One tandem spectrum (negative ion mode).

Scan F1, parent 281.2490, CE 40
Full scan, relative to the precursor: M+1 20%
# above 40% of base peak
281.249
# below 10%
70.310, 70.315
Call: Best ion formula, uncertain: C18H33O2-. This scan alone may not settle the call. Elutes at 14.2 min.

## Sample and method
Organism: Homo sapiens
Instrument: Thermo Q Exactive HF hybrid Orbitrap
Study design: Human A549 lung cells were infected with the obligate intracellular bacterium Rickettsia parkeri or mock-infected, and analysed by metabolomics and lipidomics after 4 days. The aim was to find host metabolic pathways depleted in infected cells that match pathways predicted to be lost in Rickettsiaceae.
Strain: A549
Treatment: mock infection (DMEM only)
Time: 4 days
Material: A549 cells
Project: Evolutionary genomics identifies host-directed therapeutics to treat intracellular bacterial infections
